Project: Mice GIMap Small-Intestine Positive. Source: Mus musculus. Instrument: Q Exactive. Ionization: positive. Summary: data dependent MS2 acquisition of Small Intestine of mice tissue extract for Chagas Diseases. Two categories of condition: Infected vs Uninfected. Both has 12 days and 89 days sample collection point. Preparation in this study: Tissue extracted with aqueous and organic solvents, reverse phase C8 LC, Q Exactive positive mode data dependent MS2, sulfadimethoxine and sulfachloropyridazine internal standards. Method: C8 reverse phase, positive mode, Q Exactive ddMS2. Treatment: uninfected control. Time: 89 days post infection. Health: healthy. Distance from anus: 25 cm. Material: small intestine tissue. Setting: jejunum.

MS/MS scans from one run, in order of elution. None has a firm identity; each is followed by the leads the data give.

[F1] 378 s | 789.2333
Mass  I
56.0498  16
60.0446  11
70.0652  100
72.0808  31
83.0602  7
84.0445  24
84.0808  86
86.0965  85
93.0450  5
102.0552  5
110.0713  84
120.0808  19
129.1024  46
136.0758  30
Low-mass fragments fit 136.0758 C8H10NO+, 129.1024 C6H13N2O+, 120.0808 C8H10N+, 110.0713 C5H8N3+, 93.0450 C5H5N2+, 86.0965 C5H12N+, 84.0808 C5H10N+, 84.0445 C4H6NO+, 83.0602 C4H7N2+, 72.0808 C4H10N+, 70.0652 C4H8N+, 60.0446 C2H6NO+, 56.0498 C3H6N+. Commonly read as 136.0758 (tyrosine immonium), 120.0808 (phenylalanine immonium), 110.0713 (histidine immonium), though other structures fit.

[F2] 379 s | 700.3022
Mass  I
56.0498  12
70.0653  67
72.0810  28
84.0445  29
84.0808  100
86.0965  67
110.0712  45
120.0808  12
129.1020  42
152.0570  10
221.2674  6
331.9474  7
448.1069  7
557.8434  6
Low-mass fragments fit 129.1020 C6H13N2O+, 120.0808 C8H10N+, 110.0712 C5H8N3+, 86.0965 C5H12N+, 84.0808 C5H10N+, 84.0445 C4H6NO+, 72.0810 C4H10N+, 70.0653 C4H8N+, 56.0498 C3H6N+. Commonly read as 110.0712 (histidine immonium), 86.0965 (leucine or isoleucine immonium), 84.0808 (lysine or pipecolate immonium), though other structures fit.

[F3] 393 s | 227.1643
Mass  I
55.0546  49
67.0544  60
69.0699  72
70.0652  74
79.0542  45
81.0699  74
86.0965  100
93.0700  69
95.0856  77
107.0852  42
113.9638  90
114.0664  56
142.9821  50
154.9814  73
Low-mass fragments fit 107.0852 C8H11+, 95.0856 C7H11+, 93.0700 C7H9+, 81.0699 C6H9+, 79.0542 C6H7+, 69.0699 C5H9+, 67.0544 C5H7+, 55.0546 C4H7+.

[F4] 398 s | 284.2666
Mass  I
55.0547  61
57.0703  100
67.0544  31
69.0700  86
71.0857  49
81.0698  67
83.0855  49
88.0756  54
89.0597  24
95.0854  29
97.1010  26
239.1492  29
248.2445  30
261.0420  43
Low-mass fragments fit 83.0855 C6H11+, 81.0698 C6H9+, 71.0857 C5H11+, 69.0700 C5H9+, 67.0544 C5H7+, 57.0703 C4H9+, 55.0547 C4H7+.

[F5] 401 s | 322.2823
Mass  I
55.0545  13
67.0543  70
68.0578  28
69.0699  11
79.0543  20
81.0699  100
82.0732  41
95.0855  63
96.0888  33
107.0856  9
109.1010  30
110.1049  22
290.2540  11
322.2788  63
Low-mass fragments fit 109.1010 C8H13+, 107.0856 C8H11+, 95.0855 C7H11+, 81.0699 C6H9+, 79.0543 C6H7+, 69.0699 C5H9+, 67.0543 C5H7+, 55.0545 C4H7+.

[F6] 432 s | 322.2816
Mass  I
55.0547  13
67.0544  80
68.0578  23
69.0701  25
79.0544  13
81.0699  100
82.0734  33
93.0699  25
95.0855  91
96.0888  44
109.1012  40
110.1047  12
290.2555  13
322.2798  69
Mass differences fit CH4O to 290.2555. Low-mass fragments fit 109.1012 C8H13+, 95.0855 C7H11+, 93.0699 C7H9+, 81.0699 C6H9+, 79.0544 C6H7+, 69.0701 C5H9+, 67.0544 C5H7+, 55.0547 C4H7+.

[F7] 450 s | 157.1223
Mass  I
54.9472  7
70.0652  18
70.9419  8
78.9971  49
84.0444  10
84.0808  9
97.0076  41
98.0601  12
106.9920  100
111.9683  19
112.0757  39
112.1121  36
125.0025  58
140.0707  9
Low-mass fragments fit 112.1121 C7H14N+, 112.0757 C6H10NO+, 98.0601 C5H8NO+, 84.0808 C5H10N+, 84.0444 C4H6NO+.
